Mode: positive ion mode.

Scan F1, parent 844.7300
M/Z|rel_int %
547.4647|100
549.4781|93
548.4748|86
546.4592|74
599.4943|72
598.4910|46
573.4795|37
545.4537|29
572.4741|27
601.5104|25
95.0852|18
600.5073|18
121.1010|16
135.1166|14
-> Ion formula probably C53H96NO6+. The selected precursor is its M+2 isotope peak. RT = 1580 s

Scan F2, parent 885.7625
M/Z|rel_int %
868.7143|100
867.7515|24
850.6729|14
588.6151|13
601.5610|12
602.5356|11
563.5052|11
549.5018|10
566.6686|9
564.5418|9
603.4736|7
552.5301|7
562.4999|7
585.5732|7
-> Ion formula probably C55H101N2O6+. Another ion of the same compound would help confirm this. RT = 1607 s

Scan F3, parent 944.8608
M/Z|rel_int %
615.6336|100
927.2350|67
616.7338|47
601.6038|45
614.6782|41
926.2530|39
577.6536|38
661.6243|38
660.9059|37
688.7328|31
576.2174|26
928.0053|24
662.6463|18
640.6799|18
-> Ion formula probably C60H114NO6+. RT = 1663 s

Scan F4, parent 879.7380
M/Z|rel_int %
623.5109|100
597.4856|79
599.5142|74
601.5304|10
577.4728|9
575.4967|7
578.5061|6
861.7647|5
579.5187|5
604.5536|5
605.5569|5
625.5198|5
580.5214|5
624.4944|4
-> Ion formula C55H100NaO6+; adduct and structure open. A better scan would help confirm this. RT = 1663 s

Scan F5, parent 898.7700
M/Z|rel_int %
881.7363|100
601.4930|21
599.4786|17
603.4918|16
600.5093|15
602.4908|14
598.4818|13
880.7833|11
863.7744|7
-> Ion formula probably C57H102NO6+. The selected precursor is its M+2 isotope peak. RT = 1617 s

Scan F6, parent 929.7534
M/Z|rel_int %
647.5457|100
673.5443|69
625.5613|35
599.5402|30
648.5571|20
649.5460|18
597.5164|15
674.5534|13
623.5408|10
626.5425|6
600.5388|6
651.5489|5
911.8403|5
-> Ion formula C59H102NaO6+; adduct and structure open. A better scan would help confirm this. RT = 1651 s

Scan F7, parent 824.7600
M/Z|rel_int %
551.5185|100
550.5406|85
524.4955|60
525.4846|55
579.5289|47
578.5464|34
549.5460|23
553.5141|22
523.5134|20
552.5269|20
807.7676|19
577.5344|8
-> Ion formula probably C51H100NO6+. The selected precursor is its M+2 isotope peak. RT = 1657 s

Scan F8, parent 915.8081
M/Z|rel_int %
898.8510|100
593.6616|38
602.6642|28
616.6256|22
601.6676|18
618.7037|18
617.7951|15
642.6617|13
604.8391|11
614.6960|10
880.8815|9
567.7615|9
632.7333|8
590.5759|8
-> Ion formula probably C57H107N2O6+. Another ion of the same compound would help confirm this. RT = 1669 s

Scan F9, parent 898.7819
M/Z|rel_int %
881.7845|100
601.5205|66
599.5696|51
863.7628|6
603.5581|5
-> Ion formula probably C57H104NO6+. Confidence 0.80. RT = 1635 s.
Annotated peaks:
  601.5205 C39H69O4+
  881.7845 C57H103NO5+•

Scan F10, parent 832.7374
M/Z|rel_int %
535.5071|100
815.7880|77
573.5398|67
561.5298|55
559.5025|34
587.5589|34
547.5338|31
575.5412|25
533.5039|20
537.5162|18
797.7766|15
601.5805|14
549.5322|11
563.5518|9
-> Ion formula probably C52H98NO6+. RT = 1619 s

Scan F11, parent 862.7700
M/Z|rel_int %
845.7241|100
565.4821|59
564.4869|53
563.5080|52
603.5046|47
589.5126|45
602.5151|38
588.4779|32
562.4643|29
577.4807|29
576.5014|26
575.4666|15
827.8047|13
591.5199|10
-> Ion formula probably C54H102NO6+. The selected precursor is its M+2 isotope peak. RT = 1649 s

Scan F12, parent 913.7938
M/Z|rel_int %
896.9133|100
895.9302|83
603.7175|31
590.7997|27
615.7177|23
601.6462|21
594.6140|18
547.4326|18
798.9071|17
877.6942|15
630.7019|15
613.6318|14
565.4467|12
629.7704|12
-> Ion formula probably C57H105N2O6+. Another ion of the same compound would help confirm this. RT = 1633 s

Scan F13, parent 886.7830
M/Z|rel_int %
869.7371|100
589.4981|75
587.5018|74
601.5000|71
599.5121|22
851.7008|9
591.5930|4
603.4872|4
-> Ion formula probably C56H104NO6+. Much of the strong signal is not assigned to this ion. RT = 1645 s

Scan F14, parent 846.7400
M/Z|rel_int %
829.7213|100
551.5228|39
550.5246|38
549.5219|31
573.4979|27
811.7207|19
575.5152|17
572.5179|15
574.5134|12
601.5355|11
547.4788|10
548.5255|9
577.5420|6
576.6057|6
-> Ion formula probably C53H98NO6+. The selected precursor is its M+2 isotope peak. RT = 1615 s

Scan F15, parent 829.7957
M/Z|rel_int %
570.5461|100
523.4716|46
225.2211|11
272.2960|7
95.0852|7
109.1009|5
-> Fragments with one fitting formula: 109.1009 C8H13+, 95.0852 C7H11+. RT = 1655 s

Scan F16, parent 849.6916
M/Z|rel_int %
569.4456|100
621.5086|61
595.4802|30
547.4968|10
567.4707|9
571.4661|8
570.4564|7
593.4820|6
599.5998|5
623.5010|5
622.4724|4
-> Ion formula C53H94NaO6+; adduct and structure open. A better scan would help confirm this. RT = 1605 s

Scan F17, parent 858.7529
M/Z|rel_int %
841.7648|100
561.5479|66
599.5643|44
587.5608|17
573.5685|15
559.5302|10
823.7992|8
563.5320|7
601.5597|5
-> Ion formula probably C54H100NO6+. Confidence 0.64. RT = 1619 s.
Annotated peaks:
  559.5302 C34H71O5+
  587.5608 C36H75O5+
  599.5643 C40H73NO2+•

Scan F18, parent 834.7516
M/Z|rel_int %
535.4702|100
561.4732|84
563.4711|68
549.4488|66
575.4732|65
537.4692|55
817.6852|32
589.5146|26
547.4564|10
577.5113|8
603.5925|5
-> Ion formula C52H100NO6+; adduct and structure open. A better scan would help confirm this. RT = 1643 s

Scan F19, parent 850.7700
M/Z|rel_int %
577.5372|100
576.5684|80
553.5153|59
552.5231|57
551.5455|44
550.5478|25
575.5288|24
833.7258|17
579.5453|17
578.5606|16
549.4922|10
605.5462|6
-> Ion formula probably C53H102NO6+. The selected precursor is its M+2 isotope peak. RT = 1665 s

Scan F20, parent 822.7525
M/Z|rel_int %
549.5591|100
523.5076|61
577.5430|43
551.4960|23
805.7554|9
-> Ion formula probably C51H100NO6+. Confidence 0.81. RT = 1655 s.
Annotated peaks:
  523.5076 C34H67O3+
  549.5591 C37H73O2+

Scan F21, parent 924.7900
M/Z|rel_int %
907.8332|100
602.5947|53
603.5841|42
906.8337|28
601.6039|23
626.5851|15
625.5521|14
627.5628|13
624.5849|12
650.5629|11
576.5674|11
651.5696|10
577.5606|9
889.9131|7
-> Ion formula C59H104NO6+; adduct and structure open. The selected precursor is its M+2 isotope peak. RT = 1627 s

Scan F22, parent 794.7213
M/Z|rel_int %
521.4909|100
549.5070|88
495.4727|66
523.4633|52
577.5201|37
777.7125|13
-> Ion formula C49H96NO6+; adduct and structure open. A better scan would help confirm this. RT = 1625 s

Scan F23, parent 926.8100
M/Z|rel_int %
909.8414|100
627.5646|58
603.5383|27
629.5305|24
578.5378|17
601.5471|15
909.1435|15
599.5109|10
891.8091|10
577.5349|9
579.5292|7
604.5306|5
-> Ion formula C59H108NO6+; adduct and structure open. A better scan would help confirm this. Much of the strong signal is not assigned to this ion. RT = 1665 s

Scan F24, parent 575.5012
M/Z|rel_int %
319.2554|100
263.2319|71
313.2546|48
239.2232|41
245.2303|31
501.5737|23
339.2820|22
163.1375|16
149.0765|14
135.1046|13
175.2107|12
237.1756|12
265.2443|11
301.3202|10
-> Ion formula probably C37H67O4+. Much of the strong signal is not assigned to this ion. RT = 1639 s

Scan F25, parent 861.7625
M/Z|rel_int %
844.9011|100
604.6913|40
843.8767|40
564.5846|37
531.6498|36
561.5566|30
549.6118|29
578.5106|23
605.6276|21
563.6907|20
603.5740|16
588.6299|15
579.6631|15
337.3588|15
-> Ion formula probably C53H101N2O6+. Another ion of the same compound would help confirm this. RT = 1631 s

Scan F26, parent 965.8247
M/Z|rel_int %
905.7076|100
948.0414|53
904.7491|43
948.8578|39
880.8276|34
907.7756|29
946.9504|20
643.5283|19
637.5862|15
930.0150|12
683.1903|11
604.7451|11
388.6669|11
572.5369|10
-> Ion formula probably C61H109N2O6+. Another ion of the same compound would help confirm this. RT = 1651 s

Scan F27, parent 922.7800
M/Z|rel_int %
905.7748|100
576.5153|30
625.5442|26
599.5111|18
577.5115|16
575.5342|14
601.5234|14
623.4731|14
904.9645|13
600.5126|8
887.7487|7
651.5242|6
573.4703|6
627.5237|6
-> Ion formula C59H104NO6+; adduct and structure open. A better scan would help confirm this. RT = 1619 s

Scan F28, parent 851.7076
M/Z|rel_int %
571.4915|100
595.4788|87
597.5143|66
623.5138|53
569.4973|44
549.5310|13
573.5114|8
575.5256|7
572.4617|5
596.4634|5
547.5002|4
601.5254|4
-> Ion formula probably C53H96NaO6+. A better scan would help confirm this. RT = 1631 s

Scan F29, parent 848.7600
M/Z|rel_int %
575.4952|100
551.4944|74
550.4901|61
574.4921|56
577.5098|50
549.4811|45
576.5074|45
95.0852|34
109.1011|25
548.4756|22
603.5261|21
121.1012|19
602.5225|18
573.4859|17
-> Ion formula C53H100NO6+; adduct and structure open. The selected precursor is its M+2 isotope peak. RT = 1638 s

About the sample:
Mass spectrometer: LTQ Velos ETD
Run type: pooled QC
Method: LC-MS/MS lipidomics positive mode
Title: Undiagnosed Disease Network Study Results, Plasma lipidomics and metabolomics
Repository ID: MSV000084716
